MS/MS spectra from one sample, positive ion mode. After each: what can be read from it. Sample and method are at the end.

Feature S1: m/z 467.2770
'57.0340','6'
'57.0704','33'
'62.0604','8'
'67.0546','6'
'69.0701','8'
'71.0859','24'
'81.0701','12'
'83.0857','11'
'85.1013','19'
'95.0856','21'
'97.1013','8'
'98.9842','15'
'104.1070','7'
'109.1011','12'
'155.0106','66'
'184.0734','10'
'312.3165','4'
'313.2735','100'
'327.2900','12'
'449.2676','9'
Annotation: Ion formula probably C22H44O8P+. tR 392 s.
Peak formulas, by exact mass: 449.2676 C22H42O7P+ (H2O lost) | 327.2900 C20H39O3+ | 313.2735 C19H37O3+ | 155.0106 C3H8O5P+ | 109.1011 C8H13+ | 98.9842 H4O4P+ | 97.1013 C7H13+ | 95.0856 C7H11+ | 85.1013 C6H13+ | 83.0857 C6H11+ | 81.0701 C6H9+ | 71.0859 C5H11+ | 69.0701 C5H9+ | 67.0546 C5H7+ | 57.0704 C4H9+ | 57.0340 C3H5O+

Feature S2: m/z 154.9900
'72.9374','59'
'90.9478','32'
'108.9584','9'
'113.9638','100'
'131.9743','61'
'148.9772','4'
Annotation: Likely inorganic or metal-containing ion. tR 390 s.

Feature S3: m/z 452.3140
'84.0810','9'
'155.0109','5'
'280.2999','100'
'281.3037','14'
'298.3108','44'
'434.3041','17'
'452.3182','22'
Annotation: Tentatively the lipid LPE O-17:1 (C22H46NO6P, [M+H]+). tR 396 s.
Peak formulas, by exact mass: 452.3182 C22H47NO6P+ precursor | 434.3041 C22H45NO5P+ (H2O lost) | 298.3108 C19H40NO+ | 280.2999 C19H38N+ | 155.0109 C3H8O5P+ | 84.0810 C5H10N+

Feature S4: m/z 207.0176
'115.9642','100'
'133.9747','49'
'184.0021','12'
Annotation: Likely inorganic or metal-containing ion. tR 393 s.

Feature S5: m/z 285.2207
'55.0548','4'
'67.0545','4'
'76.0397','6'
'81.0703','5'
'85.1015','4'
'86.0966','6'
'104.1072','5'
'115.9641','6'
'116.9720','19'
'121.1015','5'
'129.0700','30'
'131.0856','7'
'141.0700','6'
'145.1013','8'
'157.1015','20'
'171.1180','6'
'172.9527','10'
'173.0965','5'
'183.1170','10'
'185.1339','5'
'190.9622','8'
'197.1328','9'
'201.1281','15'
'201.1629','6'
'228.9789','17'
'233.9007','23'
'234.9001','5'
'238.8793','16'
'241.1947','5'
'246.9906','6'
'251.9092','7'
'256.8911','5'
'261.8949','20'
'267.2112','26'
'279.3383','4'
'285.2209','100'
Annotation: Losses from the precursor: H2O to 267.2112. Small ions: 157.1015 C12H13+, 145.1013 C11H13+, 141.0700 C11H9+, 131.0856 C10H11+, 129.0700 C10H9+, 121.1015 C9H13+, 85.1015 C6H13+, 81.0703 C6H9+, 76.0397 C2H6NO2+, 67.0545 C5H7+, 55.0548 C4H7+. tR 392 s.

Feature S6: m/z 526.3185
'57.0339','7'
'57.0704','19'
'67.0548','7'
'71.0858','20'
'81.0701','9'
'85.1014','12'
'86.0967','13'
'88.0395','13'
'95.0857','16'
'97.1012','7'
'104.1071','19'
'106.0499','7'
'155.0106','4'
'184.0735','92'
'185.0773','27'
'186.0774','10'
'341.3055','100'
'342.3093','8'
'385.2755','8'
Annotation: Small ions: 106.0499 C3H8NO3+, 104.1071 C5H14NO+, 97.1012 C7H13+, 95.0857 C7H11+, 88.0395 C3H6NO2+, 86.0967 C5H12N+, 85.1014 C6H13+, 81.0701 C6H9+, 71.0858 C5H11+, 67.0548 C5H7+, 57.0704 C4H9+, 57.0339 C3H5O+. Commonly read as 104.1071 (choline), though other structures fit. tR 396 s.

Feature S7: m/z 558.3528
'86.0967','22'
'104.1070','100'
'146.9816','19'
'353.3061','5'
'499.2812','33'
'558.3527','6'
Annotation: Tentatively the lipid LPC 19:1 (C27H54NO7P, [M+Na]+). tR 396 s.
Peak formulas, by exact mass: 558.3527 C27H54NNaO7P+ precursor | 499.2812 C24H45NaO7P+ (C3H9N lost) | 353.3061 C22H41O3+ | 146.9816 C2H5NaO4P+ | 104.1070 C5H14NO+ | 86.0967 C5H12N+

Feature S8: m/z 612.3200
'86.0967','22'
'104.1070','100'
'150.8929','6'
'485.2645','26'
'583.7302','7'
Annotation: Small ions: 104.1070 C5H14NO+, 86.0967 C5H12N+. Commonly read as 104.1070 (choline), 86.0967 (leucine or isoleucine immonium), though other structures fit. Formula candidates: C27H50NO14+, score 0.14. tR 386 s.

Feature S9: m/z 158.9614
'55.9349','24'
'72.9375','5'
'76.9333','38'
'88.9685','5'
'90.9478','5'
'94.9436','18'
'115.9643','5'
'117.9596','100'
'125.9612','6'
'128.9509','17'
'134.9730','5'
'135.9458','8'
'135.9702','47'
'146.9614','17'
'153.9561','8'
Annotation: Likely inorganic or metal-containing ion. tR 392 s.

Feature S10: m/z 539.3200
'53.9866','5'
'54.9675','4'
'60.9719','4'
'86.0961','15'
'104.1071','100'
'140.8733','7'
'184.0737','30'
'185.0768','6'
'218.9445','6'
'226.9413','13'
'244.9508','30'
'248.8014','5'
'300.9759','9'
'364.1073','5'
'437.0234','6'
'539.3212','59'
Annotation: Small ions: 104.1071 C5H14NO+, 86.0961 C5H12N+. Commonly read as 104.1071 (choline), though other structures fit. tR 389 s.

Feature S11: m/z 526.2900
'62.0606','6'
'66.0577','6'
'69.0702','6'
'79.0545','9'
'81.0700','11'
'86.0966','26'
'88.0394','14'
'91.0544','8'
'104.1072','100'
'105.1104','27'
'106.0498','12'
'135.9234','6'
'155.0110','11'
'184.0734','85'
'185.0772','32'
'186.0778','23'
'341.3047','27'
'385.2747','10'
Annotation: Ion formula probably C27H45NO7P+. This scan alone may not settle the call. tR 389 s.
Peak formulas, by exact mass: 385.2747 C25H37O3+ | 341.3047 C21H41O3+ | 184.0734 C5H15NO4P+ | 155.0110 C3H8O5P+ | 106.0498 C3H8NO3+ | 104.1072 C5H14NO+ | 91.0544 C7H7+ | 88.0394 C3H6NO2+ | 86.0966 C5H12N+ | 81.0700 C6H9+ | 79.0545 C6H7+ | 69.0702 C5H9+ | 62.0606 C2H8NO+

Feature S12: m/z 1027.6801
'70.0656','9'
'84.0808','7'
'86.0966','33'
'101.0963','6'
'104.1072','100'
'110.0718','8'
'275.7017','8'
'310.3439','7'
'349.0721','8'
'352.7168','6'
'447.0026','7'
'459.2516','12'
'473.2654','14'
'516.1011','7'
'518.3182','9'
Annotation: Small ions: 104.1072 C5H14NO+, 101.0963 C6H13O+, 86.0966 C5H12N+, 84.0808 C5H10N+, 70.0656 C4H8N+. Commonly read as 104.1072 (choline), 86.0966 (leucine or isoleucine immonium), though other structures fit. tR 390 s.

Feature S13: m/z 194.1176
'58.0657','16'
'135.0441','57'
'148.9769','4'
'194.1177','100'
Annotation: Tentatively (4-carboxyphenyl)methyl-trimethylazanium, C[N+](C)(C)Cc1ccc(C(=O)O)cc1 (C11H16NO2, [M]+). tR 393 s.
Peak formulas, by exact mass: 194.1177 C11H16NO2+ precursor | 135.0441 C8H7O2+ (C3H9N lost) | 58.0657 C3H8N+
Candidates for C11H16NO2 [M]+, with the chance of each: (4-carboxyphenyl)methyl-trimethylazanium, C[N+](C)(C)Cc1ccc(C(=O)O)cc1, p=0.58 | (3-carboxyphenyl)methyl-trimethylazanium, C[N+](C)(C)Cc1cccc(C(=O)O)c1, p=0.06 | other, p=0.36

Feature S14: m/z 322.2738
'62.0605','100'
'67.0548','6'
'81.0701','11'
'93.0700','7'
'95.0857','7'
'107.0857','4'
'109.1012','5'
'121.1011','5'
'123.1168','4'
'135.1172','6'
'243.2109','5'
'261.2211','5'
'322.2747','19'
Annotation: Tentatively the lipid NAE 18:3 (C20H35NO2, [M+H]+). tR 387 s.
Peak formulas, by exact mass: 322.2747 C20H36NO2+ precursor | 261.2211 C18H29O+ (C2H7NO lost) | 243.2109 C18H27+ (C2H9NO2 lost) | 135.1172 C10H15+ | 123.1168 C9H15+ | 121.1011 C9H13+ | 109.1012 C8H13+ | 107.0857 C8H11+ | 95.0857 C7H11+ | 93.0700 C7H9+ | 81.0701 C6H9+ | 67.0548 C5H7+ | 62.0605 C2H8NO+

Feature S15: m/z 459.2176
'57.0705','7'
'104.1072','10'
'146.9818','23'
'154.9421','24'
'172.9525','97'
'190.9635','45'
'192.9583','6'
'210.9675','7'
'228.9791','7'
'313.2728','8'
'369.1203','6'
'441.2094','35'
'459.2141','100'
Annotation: Small ions: 104.1072 C5H14NO+, 57.0705 C4H9+. tR 388 s.

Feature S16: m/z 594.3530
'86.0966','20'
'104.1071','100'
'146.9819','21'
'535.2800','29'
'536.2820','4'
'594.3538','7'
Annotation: Tentatively the lipid LPC 22:4 (C30H54NO7P, [M+Na]+). tR 386 s.
Peak formulas, by exact mass: 594.3538 C30H54NNaO7P+ precursor | 535.2800 C27H45NaO7P+ (C3H9N lost) | 146.9819 C2H5NaO4P+ | 104.1071 C5H14NO+ | 86.0966 C5H12N+

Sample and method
Species: Mus musculus
Mass spectrometer: Q Exactive
Method: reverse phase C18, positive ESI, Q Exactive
Extract: methanol-water (1:1)
Material: jejunum
Data set: ABX 3D Mouse Plates 1-16
